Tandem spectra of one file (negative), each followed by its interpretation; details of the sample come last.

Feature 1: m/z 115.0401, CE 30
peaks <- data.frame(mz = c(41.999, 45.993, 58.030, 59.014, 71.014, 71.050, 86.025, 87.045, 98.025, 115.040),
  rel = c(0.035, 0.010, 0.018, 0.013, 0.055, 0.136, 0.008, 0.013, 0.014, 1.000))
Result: [M-H]- of C5H8O3; best candidate, uncertain: 5-oxopentanoate, O=CCCCC(=O)O. Likely class: Fatty Acyls. (p = 0.70). RT = 2.4 min.
Possible structures for C5H8O3 [M-H]- (probability): 70% 5-oxopentanoate, O=CCCCC(=O)O; 4% Levulinic acid, CC(=O)CCC(=O)O; 26% something else
Peak formulas, by exact mass: 59.014 = C2H3O2- (loss of C3H4O); 71.014 = C3H3O2- (loss of C2H4O); 71.050 = C4H7O- (loss of CO2); 87.045 = C4H7O2- (loss of CO); 115.040 = C5H7O3- (precursor)

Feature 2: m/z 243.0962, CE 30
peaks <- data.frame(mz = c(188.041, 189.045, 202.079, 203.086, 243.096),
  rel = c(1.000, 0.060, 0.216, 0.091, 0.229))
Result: Candidate ion formulas, none certain: C14H15N2S-, score 0.31. RT = 2.5 min

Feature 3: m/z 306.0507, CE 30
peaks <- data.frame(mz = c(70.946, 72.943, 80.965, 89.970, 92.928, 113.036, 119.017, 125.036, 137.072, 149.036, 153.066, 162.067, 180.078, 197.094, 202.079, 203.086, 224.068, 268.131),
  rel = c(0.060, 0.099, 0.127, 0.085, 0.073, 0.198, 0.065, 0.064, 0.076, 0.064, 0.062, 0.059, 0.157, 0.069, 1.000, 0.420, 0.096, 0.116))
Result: Fragments with one fitting formula: 137.072 C7H9N2O-, 125.036 C5H5N2O2-, 113.036 C4H5N2O2-. RT = 2.3 min

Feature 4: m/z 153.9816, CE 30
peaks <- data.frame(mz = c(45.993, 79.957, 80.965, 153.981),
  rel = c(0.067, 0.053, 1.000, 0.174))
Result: [M-H]- of C2H5NO5S; a weak lead is 2-nitroethanesulfonic acid, O=[N+]([O-])CCS(=O)(=O)O or something close to it. (p = 0.52). RT = 2.4 min.
Possible structures for C2H5NO5S [M-H]- (probability): 47% 2-nitroethanesulfonic acid, O=[N+]([O-])CCS(=O)(=O)O; 53% something else
Peak formulas, by exact mass: 80.965 = HO3S- (loss of C2H3NO2); 153.981 = C2H4NO5S- (precursor)

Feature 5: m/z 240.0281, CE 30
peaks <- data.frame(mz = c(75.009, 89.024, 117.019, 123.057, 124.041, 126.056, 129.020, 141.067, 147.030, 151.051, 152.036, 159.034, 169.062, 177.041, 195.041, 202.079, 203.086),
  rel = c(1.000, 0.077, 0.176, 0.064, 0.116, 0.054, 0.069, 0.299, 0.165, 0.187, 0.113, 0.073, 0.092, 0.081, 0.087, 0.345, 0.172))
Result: Fragments with one fitting formula: 147.030 C5H7O5-, 129.020 C5H5O4-, 126.056 C6H8NO2-, 123.057 C6H7N2O-, 117.019 C4H5O4-, 89.024 C3H5O3-, 75.009 C2H3O3-. RT = 2.3 min

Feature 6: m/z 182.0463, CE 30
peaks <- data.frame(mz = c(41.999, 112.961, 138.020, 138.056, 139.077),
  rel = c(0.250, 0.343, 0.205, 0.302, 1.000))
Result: Ion formula probably C8H8NO4-. Much of the strong signal is not assigned to this ion. RT = 2.5 min

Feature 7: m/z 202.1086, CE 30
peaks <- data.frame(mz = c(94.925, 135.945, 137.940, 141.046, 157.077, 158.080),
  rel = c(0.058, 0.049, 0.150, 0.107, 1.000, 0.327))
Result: Ion formula probably C9H16NO4-. Much of the strong signal is not assigned to this ion. RT = 2.5 min

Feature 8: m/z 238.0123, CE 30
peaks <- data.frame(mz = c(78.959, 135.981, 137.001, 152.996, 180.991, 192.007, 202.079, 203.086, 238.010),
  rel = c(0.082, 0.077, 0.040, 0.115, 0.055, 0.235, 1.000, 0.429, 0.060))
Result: Ion formula probably C6H9NO7P-. Much of the strong signal is not assigned to this ion. RT = 2.5 min

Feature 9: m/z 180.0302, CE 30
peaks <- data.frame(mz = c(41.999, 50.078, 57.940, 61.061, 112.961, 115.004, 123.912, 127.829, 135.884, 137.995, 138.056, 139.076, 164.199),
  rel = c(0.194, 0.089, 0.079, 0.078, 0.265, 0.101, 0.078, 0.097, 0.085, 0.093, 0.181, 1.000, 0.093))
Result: Ion formula probably C8H6NO4-. Much of the strong signal is not assigned to this ion. RT = 2.3 min

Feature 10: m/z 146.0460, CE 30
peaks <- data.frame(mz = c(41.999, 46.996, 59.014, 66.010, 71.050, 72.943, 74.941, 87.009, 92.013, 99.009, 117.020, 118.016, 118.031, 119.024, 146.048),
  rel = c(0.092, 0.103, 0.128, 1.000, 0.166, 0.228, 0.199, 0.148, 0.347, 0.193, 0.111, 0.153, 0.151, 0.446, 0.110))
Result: Ion formula probably C5H8NO4-. A better scan would help confirm this. RT = 2.4 min

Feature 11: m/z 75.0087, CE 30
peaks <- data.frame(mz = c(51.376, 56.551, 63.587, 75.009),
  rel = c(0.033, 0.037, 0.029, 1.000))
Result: Ion formula C2H3O3-; adduct and structure open. May be an in-source fragment. RT = 2.3 min

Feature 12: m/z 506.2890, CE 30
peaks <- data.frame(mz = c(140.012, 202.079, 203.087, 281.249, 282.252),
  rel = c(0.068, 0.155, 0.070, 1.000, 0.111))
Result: C24H45NO8P-; most likely C24H46NO8P as [M-H]-. No structure assigned. Likely class: Glycerophospholipids. (p = 0.76). RT = 2.3 min.
Possible structures for C24H46NO8P [M-H]- (probability): 9% CCCCCCCCC=CCCCCCCCC(=O)OCC(COP(=O)(O)OCCN)OC=O (in silico); 8% CCCCCCCCC=CCCCCCCCC(=O)OC(COC=O)COP(=O)(O)OCCN (in silico); 83% something else
Peak formulas, by exact mass: 140.012 = C2H7NO4P-; 281.249 = C18H33O2-

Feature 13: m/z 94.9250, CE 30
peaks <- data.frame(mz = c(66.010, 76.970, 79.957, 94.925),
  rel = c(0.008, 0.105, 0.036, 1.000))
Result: Reads as inorganic or metal-containing ion. (p = 0.80). RT = 2.3 min

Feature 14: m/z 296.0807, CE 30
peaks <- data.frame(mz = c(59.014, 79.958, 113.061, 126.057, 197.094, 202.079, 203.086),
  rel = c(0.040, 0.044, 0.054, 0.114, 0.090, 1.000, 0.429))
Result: Fragments with one fitting formula: 126.057 C6H8NO2-, 113.061 C6H9O2-. RT = 2.4 min

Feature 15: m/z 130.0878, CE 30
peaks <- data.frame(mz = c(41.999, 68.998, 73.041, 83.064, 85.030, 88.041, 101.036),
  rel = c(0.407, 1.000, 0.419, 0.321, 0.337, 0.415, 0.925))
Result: Ion formula probably C6H12NO2-. (p = 0.51). RT = 2.5 min.
Peak formulas, by exact mass: 41.999 = CNO- (loss of C5H12O); 68.998 = C3HO2- (loss of C3H11N); 85.030 = C4H5O2- (loss of C2H7N); 88.041 = C3H6NO2- (loss of C3H6)

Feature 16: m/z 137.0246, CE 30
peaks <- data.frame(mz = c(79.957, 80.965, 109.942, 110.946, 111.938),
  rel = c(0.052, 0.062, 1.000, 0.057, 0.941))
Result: C7H5O3-; most likely C7H6O3 as [M-H]-. No structure assigned. Much of the strong signal is not assigned to this ion. RT = 2.4 min

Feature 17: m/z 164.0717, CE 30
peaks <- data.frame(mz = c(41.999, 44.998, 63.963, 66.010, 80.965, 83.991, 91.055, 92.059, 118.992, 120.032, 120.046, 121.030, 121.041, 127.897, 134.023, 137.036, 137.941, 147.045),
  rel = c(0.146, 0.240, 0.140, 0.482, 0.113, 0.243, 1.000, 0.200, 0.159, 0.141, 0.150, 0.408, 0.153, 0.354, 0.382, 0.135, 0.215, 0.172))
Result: C9H10NO2-; most likely C9H11NO2 as [M-H]-. No structure assigned. RT = 2.4 min

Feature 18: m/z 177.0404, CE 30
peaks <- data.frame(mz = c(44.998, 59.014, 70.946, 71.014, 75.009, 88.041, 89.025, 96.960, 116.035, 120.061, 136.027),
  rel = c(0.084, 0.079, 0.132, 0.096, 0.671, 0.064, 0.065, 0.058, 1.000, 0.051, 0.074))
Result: C6H9O6-; most likely C6H10O6 as [M-H]-. No structure assigned. Much of the strong signal is not assigned to this ion. RT = 2.4 min

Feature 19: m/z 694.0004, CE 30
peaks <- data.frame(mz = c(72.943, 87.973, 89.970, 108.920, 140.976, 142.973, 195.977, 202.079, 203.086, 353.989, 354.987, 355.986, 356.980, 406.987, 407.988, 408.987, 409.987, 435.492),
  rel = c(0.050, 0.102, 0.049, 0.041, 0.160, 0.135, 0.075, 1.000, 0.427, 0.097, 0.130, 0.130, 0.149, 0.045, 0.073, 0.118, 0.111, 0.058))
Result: Reads as inorganic or metal-containing ion. (p = 0.80) The spectrum may be mixed. RT = 2.3 min

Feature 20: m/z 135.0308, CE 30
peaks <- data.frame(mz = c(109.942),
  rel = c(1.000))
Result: Ion formula probably C5H3N4O-. Much of the strong signal is not assigned to this ion. RT = 2.5 min

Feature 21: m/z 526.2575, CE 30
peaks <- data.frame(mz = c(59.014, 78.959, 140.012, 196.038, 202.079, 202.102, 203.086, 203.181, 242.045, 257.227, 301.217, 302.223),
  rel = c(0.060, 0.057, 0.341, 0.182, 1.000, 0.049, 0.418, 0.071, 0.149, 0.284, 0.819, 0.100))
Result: C26H41NO8P-; most likely C26H42NO8P as [M-H]-. No structure assigned. (p = 0.83). RT = 2.5 min.
Possible structures for C26H42NO8P [M-H]- (probability): 9% CCC=CCC=CCC=CCC=CCC=CCCCC(=O)OC(COC=O)COP(=O)(O)OCCN (in silico); 7% CCC=CCC=CCC=CCC=CCC=CCCCC(=O)OCC(COP(=O)(O)OCCN)OC=O (in silico); 84% something else
Peak formulas, by exact mass: 59.014 = C2H3O2-; 78.959 = O3P-; 140.012 = C2H7NO4P-; 196.038 = C5H11NO5P-; 203.181 = C15H23-; 257.227 = C19H29-; 301.217 = C20H29O2-

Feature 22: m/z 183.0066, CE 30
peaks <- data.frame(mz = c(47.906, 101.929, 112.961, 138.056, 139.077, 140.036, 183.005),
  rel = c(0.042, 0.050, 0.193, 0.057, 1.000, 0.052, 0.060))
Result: No annotation. The spectrum may be mixed. RT = 2.4 min

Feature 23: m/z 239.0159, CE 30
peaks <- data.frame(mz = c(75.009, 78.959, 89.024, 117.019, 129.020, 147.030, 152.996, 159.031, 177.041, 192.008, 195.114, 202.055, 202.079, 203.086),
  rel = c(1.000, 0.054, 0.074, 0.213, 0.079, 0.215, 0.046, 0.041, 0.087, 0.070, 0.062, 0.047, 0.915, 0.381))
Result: Fragments with one fitting formula: 147.030 C5H7O5-, 117.019 C4H5O4-, 89.024 C3H5O3-, 75.009 C2H3O3-. The spectrum may be mixed. RT = 2.4 min

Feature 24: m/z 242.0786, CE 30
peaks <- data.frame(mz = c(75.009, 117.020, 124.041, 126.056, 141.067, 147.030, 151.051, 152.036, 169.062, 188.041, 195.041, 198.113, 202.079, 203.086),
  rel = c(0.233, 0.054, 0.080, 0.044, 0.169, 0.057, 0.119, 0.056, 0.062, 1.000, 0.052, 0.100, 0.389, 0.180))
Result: Ion formula probably C9H12N3O5-. A better scan would help confirm this. Much of the strong signal is not assigned to this ion. RT = 2.5 min

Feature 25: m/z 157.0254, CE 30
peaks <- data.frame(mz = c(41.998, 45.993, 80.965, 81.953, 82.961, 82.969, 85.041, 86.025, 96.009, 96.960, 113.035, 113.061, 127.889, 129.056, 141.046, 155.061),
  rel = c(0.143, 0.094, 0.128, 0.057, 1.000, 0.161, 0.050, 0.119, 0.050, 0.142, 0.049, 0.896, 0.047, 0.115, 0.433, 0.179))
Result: Ion formula C5H5N2O4-; adduct and structure open. Another ion of the same compound would help confirm this. RT = 2.5 min

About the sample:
Mass spectrometer: Thermo Orbitrap Exploris 120
Run type: pooled QC
Sample metadata: chromatography: HILIC; ACQUITY UPLC BEH Amide (150 x 2.1 mm, 1.7 μm); material: Tumor cells
Project: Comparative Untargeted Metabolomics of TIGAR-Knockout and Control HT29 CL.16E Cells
